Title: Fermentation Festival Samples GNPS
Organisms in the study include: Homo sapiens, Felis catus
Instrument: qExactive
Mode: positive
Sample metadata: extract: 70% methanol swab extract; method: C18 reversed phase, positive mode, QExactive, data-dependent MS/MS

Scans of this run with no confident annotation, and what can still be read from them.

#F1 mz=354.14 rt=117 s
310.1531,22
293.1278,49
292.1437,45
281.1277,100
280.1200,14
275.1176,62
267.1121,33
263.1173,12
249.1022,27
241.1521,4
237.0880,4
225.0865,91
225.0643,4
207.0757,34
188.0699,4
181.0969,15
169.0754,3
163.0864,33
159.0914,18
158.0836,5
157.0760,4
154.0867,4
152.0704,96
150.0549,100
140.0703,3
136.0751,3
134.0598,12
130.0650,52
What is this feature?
Fragments with one fitting formula: 159.0914 C10H11N2+, 130.0650 C9H8N+. Often a marker: 159.0914 (tryptophan immonium), 130.0650 (indole methylene); isomers are possible.

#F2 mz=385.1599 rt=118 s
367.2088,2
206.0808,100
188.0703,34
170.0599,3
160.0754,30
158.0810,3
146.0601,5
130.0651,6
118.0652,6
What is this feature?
Fragments with one fitting formula: 130.0651 C9H8N+, 118.0652 C8H8N+.

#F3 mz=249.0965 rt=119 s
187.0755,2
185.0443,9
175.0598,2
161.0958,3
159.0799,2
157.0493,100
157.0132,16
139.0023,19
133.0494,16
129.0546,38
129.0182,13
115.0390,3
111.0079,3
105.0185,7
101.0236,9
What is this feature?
Fragments with one fitting formula: 105.0185 C3H5O4+, 101.0236 C4H5O3+.

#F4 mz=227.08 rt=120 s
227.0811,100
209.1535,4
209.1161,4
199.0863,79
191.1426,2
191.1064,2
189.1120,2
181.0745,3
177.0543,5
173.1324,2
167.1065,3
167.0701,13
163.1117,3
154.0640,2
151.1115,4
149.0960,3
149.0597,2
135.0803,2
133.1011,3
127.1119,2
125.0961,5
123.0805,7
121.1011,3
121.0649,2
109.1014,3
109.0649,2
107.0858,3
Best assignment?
Fragments with one fitting formula: 123.0805 C8H11O+.

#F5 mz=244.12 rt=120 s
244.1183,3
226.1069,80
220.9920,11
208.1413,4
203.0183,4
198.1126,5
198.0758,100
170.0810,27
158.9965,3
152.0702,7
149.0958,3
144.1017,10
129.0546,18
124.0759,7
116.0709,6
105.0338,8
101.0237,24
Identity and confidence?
Fragments with one fitting formula: 124.0759 C7H10NO+, 116.0709 C5H10NO2+, 101.0237 C4H5O3+.

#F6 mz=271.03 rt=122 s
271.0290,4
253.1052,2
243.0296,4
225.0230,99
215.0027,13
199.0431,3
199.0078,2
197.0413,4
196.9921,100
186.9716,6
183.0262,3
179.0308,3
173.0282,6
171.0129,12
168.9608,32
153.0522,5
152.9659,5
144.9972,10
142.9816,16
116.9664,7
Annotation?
Unknown.

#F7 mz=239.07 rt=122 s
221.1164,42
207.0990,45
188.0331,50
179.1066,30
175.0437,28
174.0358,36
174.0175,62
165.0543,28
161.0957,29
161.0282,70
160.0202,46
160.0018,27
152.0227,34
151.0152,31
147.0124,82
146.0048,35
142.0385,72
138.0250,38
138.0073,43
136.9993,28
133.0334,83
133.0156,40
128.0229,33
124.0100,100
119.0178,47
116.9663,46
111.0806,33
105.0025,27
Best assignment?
Fragments with one fitting formula: 111.0806 C7H11O+.

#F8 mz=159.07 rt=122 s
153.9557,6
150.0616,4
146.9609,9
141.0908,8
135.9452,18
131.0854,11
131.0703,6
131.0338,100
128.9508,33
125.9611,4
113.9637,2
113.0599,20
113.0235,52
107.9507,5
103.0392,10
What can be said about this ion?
No confident match or formula.

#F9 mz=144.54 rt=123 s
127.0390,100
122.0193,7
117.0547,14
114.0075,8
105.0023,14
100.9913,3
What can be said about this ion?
Unassigned.

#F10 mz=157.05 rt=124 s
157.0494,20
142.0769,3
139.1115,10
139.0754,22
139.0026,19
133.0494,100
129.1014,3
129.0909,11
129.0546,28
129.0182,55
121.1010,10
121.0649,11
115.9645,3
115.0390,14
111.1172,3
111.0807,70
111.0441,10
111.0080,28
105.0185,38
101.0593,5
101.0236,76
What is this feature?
Fragments with one fitting formula: 129.0546 C6H9O3+, 115.0390 C5H7O3+, 111.0441 C6H7O2+, 111.0080 C5H3O3+, 105.0185 C3H5O4+, 101.0236 C4H5O3+.

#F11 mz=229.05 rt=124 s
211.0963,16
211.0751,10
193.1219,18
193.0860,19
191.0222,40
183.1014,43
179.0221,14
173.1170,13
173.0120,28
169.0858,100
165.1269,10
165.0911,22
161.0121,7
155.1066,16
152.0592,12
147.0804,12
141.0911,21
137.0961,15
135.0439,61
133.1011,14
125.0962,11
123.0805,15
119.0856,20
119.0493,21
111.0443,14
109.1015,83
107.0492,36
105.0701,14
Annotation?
Fragments with one fitting formula: 107.0492 C7H7O+.

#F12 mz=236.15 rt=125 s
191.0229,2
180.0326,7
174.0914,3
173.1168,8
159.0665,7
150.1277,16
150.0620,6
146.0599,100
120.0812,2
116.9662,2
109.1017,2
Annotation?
Not annotated.

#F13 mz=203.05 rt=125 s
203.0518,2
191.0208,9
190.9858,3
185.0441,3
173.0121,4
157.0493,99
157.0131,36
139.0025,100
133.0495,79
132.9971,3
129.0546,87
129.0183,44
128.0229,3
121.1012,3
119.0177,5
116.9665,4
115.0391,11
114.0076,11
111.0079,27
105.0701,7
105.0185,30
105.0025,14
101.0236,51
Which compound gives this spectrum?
Fragments with one fitting formula: 129.0546 C6H9O3+, 115.0391 C5H7O3+, 111.0079 C5H3O3+, 101.0236 C4H5O3+.

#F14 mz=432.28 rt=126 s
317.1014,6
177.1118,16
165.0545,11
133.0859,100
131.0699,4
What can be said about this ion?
Unassigned.

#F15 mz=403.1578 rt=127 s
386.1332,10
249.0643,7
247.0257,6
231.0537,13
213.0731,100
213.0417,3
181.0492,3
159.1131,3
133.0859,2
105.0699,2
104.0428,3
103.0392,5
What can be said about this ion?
Fragments with one fitting formula: 103.0392 C4H7O3+.

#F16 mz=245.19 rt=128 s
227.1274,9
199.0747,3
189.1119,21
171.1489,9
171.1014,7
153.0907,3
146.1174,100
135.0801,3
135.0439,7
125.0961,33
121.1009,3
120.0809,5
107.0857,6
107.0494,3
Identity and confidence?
Fragments with one fitting formula: 125.0961 C8H13O+, 107.0857 C8H11+.

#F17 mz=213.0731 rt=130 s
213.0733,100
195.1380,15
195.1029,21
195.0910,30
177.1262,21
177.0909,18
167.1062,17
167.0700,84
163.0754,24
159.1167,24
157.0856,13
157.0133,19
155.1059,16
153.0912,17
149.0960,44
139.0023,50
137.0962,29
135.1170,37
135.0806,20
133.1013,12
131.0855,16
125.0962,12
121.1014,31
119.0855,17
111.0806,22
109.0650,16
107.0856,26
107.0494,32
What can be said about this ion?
Fragments with one fitting formula: 111.0806 C7H11O+.

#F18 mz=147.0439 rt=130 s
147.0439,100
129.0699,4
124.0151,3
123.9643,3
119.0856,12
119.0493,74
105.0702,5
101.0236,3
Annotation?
Not annotated.

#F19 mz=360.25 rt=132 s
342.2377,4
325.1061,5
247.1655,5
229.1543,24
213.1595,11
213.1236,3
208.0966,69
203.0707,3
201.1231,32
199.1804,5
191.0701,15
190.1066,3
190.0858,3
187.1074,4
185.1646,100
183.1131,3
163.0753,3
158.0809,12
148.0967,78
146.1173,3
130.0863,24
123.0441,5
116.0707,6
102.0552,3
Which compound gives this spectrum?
Fragments with one fitting formula: 148.0967 C6H14NO3+, 130.0863 C6H12NO2+, 116.0707 C5H10NO2+.
